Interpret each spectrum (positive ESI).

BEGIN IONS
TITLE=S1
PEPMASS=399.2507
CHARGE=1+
83.086 8 C6H11+
109.102 6 C8H13+
121.065 6 C8H9O+
155.070 10 C8H11O3+
171.117 9 C13H15+
199.073 23 C11H12NaO2+
199.148 8 C15H19+
226.108 6
231.084 9
253.158 8
259.133 13 C16H19O3+
299.162 10 C17H24NaO3+
381.238 11
399.252 100 precursor
END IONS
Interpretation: Best ion formula, uncertain: C23H36NaO4+. Estimated probability 0.69. RT = 630 s

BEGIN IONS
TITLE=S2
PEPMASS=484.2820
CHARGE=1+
81.070 11 C6H9+
95.086 10 C7H11+
164.107 15 C10H14NO+
174.091 15 C11H12NO+
179.070 13 C10H11O3+
192.102 14 C11H14NO2+
197.036 10 C10H10ClO2+
197.081 9 C10H13O4+
210.112 24 C11H16NO3+
215.047 20 C10H12ClO3+
228.078 19 C11H15ClNO2+
246.089 83 C11H17ClNO3+
452.256 100 C25H39ClNO4+ (CH4O lost)
484.280 20 precursor
END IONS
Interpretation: C26H43ClNO5+; most likely C26H42ClNO5 as [M+H]+. No structure assigned. Estimated probability 0.79. RT = 636 s.
Chance of each structure for C26H42ClNO5 [M+H]+: Malyngamide I, CCCCCCCC(CC=CCCC(=O)N(C)CC(=CCl)C12OC1CC(O)C(C)C2=O)OC, p=0.37; CCCCCCCC(CC=CCCC(=O)N(C)CC(O)(c1cccc(C)c1O)C(O)Cl)OC (in silico), p=0.10; none of these, p=0.53

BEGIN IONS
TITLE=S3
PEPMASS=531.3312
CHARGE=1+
83.013 18 C4H3O2+
86.097 9
127.075 9 C7H11O2+
137.096 26 C9H13O+
163.075 22 C10H11O2+
180.114 7
193.122 10 C12H17O2+
317.211 100 C20H29O3+
343.190 94 C21H27O4+
361.201 17 C21H29O5+
431.243 8 C25H35O6+
443.279 45 C27H39O5+ (C4H8O2 lost)
449.253 14 C25H37O7+ (C6H10 lost)
531.330 55 precursor
END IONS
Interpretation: Best ion formula, uncertain: C31H47O7+. Estimated probability 0.63. RT = 641 s

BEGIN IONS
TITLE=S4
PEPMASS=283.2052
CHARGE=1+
81.070 19 C6H9+
83.086 12 C6H11+
85.102 12 C6H13+
95.086 26 C7H11+
107.086 13 C8H11+
109.101 18 C8H13+
113.096 18 C7H13O+
121.101 16 C9H13+
123.117 11 C9H15+
135.116 13 C10H15+
155.107 31
209.133 12 C16H17+ (C4H10O lost)
251.201 16
283.208 100 precursor
END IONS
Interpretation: Composition C20H27O+; not identified further. Estimated probability 1.00. RT = 644 s.
Chance of each structure for C20H26O [M+H]+: 3,4-didehydroretinal, CC(C=CC=C(C)C=CC1=C(C)C=CCC1(C)C)=CC=O, p=0.15; none of these, p=0.85

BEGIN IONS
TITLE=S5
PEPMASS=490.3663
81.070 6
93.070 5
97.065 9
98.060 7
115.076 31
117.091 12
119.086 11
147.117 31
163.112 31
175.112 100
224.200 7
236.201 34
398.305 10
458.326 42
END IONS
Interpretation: Low-mass fragments fit 163.112 C11H15O+, 147.117 C11H15+, 119.086 C9H11+, 117.091 C6H13O2+, 115.076 C6H11O2+, 98.060 C5H8NO+, 97.065 C6H9O+, 93.070 C7H9+, 81.070 C6H9+. RT = 645 s

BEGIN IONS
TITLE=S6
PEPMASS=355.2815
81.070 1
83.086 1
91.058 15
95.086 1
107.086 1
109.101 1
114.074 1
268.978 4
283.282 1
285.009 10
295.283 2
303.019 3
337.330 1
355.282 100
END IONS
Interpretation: Composition C19H40NaO4+; not identified further. Another ion of the same compound would help confirm this. RT = 651 s

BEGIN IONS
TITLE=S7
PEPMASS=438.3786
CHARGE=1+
81.070 9 C6H9+
83.086 7 C6H11+
85.102 17 C6H13+
86.097 45
89.060 100
95.086 11 C7H11+
97.102 8 C7H13+
109.101 12 C8H13+
123.117 8 C9H15+
133.086 50
177.112 6
239.149 19 C10H23O6+
420.347 17
421.352 18 C23H49O6+ (NH3 lost)
END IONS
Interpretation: Best ion formula, uncertain: C23H52NO6+. Class: Organooxygen compounds. Estimated probability 0.84. RT = 664 s

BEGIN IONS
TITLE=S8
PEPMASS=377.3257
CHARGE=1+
85.102 17 C6H13+
89.060 100
95.086 3
97.102 4
107.071 5 C4H11O3+
107.086 3
123.081 4
133.086 37
151.096 9 C6H15O4+
177.113 5
195.122 20 C8H19O5+
377.325 5 precursor
END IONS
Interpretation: Tentatively 2-[2-[2-(2-tridecoxyethoxy)ethoxy]ethoxy]ethanol, CCCCCCCCCCCCCOCCOCCOCCOCCO or a related isomer (C21H44O5, [M+H]+). Class: Organooxygen compounds. Estimated probability 0.62. RT = 666 s.
Chance of each structure for C21H44O5 [M+H]+: 2-[2-[2-(2-tridecoxyethoxy)ethoxy]ethoxy]ethanol, CCCCCCCCCCCCCOCCOCCOCCOCCO, p=0.62; none of these, p=0.38

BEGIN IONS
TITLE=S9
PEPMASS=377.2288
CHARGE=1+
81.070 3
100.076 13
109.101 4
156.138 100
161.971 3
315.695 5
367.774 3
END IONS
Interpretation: Low-mass fragments fit 156.138 C9H18NO+, 100.076 C5H10NO+. Tentative formulas, best first: C17H33N2O7+, score 0.19. RT = 670 s

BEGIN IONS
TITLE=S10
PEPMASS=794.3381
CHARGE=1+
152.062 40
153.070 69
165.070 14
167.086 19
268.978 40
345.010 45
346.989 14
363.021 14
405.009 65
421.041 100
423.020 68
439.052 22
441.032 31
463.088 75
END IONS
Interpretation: Not annotated. RT = 671 s

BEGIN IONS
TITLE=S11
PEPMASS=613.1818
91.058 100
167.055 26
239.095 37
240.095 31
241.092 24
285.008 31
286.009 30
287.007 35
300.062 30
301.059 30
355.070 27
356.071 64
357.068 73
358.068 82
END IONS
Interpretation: No annotation. RT = 675 s

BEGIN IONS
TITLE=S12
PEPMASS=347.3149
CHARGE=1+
78.903 6
85.102 12 C6H13+
89.060 100
133.086 21
151.096 34 C6H15O4+
END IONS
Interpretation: Likely 2-[2-(2-tetradecoxyethoxy)ethoxy]ethanol, CCCCCCCCCCCCCCOCCOCCOCCO or a close isomer (C20H42O4, [M+H]+). Class: Organooxygen compounds. Estimated probability 0.71. RT = 680 s.
Chance of each structure for C20H42O4 [M+H]+: 2-[2-(2-tetradecoxyethoxy)ethoxy]ethanol, CCCCCCCCCCCCCCOCCOCCOCCO, p=0.71; 1-[2-[2-(2-hexoxyethoxy)ethoxy]ethoxy]octane, CCCCCCCCOCCOCCOCCOCCCCCC, p=0.05; none of these, p=0.24

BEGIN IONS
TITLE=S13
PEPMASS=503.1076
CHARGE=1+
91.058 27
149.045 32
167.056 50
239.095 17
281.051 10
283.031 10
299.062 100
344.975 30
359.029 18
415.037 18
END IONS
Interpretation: Likely siloxane background ion. Estimated probability 0.95. RT = 704 s

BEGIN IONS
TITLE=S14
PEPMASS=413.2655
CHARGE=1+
162.981 3
189.016 9 C8H6NaO4+
301.141 19 C16H22NaO4+
340.941 3
351.272 4
372.167 15
413.266 100 precursor
END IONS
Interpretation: Tentatively Dioctyl Phthalate, CCCCCCCCOC(=O)c1ccccc1C(=O)OCCCCCCCC or a related isomer (C24H38O4, [M+Na]+). Class: Benzene and substituted derivatives. Estimated probability 0.61. RT = 710 s.
Chance of each structure for C24H38O4 [M+Na]+: Dioctyl Phthalate, CCCCCCCCOC(=O)c1ccccc1C(=O)OCCCCCCCC, p=0.61; Diisooctyl phthalate, CC(C)CCCCCOC(=O)c1ccccc1C(=O)OCCCCCC(C)C, p=0.07; CCCCCCC(C)OC(=O)c1ccccc1C(=O)OC(C)CCCCCC, p=0.03; bis(2-methylheptyl) benzene-1,2-dicarboxylate, CCCCCC(C)COC(=O)c1ccccc1C(=O)OCC(C)CCCCC, p=0.03; none of these, p=0.26

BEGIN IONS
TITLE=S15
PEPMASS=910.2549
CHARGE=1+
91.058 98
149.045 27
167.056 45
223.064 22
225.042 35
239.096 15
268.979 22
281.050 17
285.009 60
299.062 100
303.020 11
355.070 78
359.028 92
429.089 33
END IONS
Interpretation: Low-mass fragments fit 149.045 C5H9O5+. RT = 730 s

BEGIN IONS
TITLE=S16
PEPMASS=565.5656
281.295 31 C18H37N2+
282.279 99 C18H36NO+
299.306 18 C18H39N2O+
309.327 32 C20H41N2+
310.310 100 C20H40NO+
327.338 16 C20H43N2O+
565.568 9 precursor
END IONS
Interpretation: Likely N-[2-(hexadecanoylamino)ethyl]octadecanamide, CCCCCCCCCCCCCCCCCC(=O)NCCNC(=O)CCCCCCCCCCCCCCC or a close isomer (C36H72N2O2, [M+H]+). Class: Fatty Acyls. Estimated probability 0.73. RT = 761 s.
Chance of each structure for C36H72N2O2 [M+H]+: N-[2-(hexadecanoylamino)ethyl]octadecanamide, CCCCCCCCCCCCCCCCCC(=O)NCCNC(=O)CCCCCCCCCCCCCCC, p=0.73; none of these, p=0.27

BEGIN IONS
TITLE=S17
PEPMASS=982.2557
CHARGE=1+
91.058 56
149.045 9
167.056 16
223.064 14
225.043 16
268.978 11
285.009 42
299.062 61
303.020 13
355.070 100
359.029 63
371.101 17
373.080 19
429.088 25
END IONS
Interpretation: Likely siloxane background ion. Estimated probability 0.95. RT = 773 s

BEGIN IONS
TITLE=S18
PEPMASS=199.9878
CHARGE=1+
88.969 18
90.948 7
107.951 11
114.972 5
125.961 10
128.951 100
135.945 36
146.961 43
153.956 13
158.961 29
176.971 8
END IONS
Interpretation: Likely inorganic or metal-containing ion. Estimated probability 0.80. RT = 802 s

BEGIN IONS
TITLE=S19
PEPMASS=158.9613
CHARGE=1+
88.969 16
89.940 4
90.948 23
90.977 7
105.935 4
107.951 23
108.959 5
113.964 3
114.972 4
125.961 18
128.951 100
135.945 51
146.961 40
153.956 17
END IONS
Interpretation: Likely inorganic or metal-containing ion. Estimated probability 0.80. RT = 884 s

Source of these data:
Source given for the study: environmental samples
Instrument: Q Exactive
Preparation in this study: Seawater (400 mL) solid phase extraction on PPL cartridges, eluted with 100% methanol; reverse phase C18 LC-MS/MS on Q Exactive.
Sample: setting: nearshore; method: C18 reverse phase, Q Exactive; extract: solid phase extraction (PPL), methanol elution; depth (m): 14; material: seawater dissolved organic matter
Data set: DOM samples from Aruba 2019
